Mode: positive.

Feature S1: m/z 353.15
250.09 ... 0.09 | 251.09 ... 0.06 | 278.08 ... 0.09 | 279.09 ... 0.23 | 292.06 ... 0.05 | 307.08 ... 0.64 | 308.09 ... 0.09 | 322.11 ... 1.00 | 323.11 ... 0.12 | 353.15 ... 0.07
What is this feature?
Reads as metal adduct ion. Retention time: 140 s.

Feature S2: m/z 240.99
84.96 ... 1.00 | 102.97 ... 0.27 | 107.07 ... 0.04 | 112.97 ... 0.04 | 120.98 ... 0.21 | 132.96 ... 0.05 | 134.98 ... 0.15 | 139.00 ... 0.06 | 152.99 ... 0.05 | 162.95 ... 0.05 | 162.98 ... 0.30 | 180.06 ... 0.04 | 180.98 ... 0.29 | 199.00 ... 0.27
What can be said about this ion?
Reads as inorganic or metal-containing ion. Retention time: 86 s.

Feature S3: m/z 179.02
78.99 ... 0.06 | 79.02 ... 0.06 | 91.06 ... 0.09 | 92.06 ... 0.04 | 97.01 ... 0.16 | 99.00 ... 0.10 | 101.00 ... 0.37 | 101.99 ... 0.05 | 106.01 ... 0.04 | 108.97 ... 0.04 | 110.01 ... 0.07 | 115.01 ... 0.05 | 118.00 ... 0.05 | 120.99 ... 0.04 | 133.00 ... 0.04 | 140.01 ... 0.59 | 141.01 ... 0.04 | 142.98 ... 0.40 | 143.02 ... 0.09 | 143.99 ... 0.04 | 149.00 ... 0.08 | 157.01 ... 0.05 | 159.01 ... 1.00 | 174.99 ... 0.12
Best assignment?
Best ion formula, uncertain: C4H12NaO2S2+. A better scan would help confirm this. Retention time: 99 s.

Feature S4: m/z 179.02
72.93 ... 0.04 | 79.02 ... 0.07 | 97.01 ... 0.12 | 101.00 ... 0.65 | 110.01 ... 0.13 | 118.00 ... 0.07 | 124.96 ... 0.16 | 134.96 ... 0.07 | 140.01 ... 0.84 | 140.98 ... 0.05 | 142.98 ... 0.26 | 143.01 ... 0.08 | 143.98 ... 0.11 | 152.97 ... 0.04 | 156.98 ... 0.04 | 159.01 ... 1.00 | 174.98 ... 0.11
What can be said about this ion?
Best ion formula, uncertain: C4H12NaO2S2+. This ion alone may not settle the call. Retention time: 37 s.

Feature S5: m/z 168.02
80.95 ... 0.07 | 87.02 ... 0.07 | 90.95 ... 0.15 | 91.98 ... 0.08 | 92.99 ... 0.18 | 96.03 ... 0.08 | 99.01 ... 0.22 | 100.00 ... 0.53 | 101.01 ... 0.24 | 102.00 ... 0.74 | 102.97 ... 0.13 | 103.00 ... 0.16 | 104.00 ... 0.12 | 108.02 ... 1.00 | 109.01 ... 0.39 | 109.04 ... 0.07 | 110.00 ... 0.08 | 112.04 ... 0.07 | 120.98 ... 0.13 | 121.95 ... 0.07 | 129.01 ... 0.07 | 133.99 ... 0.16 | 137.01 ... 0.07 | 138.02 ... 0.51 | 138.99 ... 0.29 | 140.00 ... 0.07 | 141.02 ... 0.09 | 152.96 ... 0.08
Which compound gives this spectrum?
Reads as calcium adduct ion (CaC5H8N2O2+). Retention time: 78 s.

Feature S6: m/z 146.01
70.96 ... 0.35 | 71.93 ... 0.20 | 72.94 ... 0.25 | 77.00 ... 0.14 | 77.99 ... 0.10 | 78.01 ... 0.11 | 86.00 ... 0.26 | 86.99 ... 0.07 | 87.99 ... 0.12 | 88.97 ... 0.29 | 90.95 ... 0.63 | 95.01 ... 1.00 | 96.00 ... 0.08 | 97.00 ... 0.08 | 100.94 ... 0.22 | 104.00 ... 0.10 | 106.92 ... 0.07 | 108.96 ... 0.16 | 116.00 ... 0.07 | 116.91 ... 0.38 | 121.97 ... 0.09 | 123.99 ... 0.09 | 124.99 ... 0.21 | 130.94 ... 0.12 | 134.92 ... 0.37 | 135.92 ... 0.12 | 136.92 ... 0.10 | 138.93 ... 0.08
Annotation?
Reads as inorganic or metal-containing ion. Retention time: 46 s.

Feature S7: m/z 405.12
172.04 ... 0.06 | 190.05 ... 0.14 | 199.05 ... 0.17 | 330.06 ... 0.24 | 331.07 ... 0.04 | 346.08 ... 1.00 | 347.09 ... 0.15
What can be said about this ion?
Reads as metal adduct ion. Retention time: 141 s.

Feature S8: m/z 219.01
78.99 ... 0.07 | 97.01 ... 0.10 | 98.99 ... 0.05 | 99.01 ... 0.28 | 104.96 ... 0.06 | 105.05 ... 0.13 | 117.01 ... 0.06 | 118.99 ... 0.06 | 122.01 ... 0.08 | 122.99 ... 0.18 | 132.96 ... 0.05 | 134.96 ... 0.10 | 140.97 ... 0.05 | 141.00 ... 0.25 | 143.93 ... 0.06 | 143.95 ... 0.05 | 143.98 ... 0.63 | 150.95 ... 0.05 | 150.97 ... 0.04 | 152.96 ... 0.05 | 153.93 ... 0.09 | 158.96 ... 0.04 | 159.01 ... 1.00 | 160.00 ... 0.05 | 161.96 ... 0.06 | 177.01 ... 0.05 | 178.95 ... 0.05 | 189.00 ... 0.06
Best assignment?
Reads as inorganic or metal-containing ion. A better scan would help confirm this. Retention time: 90 s.

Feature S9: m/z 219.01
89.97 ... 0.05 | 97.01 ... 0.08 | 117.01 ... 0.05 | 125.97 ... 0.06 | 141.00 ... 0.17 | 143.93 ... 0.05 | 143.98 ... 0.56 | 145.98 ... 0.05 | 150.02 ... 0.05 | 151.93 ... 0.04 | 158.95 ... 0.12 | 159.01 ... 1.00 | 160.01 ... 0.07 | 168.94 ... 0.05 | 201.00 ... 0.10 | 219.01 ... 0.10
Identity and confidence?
Reads as inorganic or metal-containing ion. A better scan would help confirm this. Retention time: 42 s.

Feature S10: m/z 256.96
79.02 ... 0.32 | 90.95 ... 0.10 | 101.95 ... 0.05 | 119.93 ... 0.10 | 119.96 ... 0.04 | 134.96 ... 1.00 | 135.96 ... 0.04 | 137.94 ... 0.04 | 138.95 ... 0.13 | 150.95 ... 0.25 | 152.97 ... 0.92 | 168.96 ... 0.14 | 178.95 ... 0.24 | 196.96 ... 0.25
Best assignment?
Reads as inorganic or metal-containing ion. Retention time: 53 s.

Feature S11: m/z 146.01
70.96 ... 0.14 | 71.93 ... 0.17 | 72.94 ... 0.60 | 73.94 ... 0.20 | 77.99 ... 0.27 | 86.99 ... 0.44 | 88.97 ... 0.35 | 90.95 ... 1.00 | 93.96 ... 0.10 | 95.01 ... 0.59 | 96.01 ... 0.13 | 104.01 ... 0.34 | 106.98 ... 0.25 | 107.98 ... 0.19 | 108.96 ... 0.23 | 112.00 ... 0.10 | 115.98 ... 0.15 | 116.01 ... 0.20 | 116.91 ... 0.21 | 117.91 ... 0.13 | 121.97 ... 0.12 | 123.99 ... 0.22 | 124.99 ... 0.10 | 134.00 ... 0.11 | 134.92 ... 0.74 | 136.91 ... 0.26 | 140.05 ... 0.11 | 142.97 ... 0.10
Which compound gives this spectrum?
Reads as inorganic or metal-containing ion. A better scan would help confirm this. Retention time: 120 s.

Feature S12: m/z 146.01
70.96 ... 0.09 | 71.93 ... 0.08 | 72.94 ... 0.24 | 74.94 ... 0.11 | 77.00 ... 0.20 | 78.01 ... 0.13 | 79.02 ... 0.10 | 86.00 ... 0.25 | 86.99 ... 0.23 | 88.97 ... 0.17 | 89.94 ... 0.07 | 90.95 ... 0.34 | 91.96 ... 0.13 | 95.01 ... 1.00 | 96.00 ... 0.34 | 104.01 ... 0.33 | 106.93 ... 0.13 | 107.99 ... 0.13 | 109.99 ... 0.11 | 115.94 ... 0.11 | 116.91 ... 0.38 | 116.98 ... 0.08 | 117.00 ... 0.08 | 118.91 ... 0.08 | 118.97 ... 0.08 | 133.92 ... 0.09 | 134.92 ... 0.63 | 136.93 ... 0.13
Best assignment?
Reads as inorganic or metal-containing ion. A better scan would help confirm this. Retention time: 168 s.

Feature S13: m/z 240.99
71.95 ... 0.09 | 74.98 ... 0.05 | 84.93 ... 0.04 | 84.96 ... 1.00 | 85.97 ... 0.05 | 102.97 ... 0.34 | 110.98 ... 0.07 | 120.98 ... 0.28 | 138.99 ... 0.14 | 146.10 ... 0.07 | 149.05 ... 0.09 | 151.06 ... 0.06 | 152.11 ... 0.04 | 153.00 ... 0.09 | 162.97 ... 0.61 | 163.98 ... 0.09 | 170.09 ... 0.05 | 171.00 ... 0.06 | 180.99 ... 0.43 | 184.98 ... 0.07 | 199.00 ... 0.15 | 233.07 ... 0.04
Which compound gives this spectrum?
Reads as inorganic or metal-containing ion. Retention time: 164 s.

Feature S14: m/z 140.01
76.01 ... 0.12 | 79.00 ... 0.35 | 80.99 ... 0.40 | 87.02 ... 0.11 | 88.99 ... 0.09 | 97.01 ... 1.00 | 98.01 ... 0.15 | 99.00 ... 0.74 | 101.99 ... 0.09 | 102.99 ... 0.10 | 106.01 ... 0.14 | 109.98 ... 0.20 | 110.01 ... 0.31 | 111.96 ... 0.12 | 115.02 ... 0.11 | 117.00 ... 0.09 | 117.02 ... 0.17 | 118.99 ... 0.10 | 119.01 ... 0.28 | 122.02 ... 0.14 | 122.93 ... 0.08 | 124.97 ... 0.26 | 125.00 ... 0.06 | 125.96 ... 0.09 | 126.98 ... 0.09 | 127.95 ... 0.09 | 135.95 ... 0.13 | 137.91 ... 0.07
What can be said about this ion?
Best ion formula, uncertain: C2H7NO4P+. A better scan would help confirm this. Retention time: 47 s.

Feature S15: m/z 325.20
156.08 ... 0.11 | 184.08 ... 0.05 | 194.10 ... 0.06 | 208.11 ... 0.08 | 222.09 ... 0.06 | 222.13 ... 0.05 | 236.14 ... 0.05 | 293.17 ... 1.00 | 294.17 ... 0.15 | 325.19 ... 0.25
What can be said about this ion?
Best ion formula, uncertain: C20H25N2O2+. Retention time: 154 s.

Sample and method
Mass spectrometer: Maxis II HD Bruker q-TOF
Preparation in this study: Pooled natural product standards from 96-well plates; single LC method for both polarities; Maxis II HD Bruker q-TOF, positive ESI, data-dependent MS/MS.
Run type: standard
Dataset: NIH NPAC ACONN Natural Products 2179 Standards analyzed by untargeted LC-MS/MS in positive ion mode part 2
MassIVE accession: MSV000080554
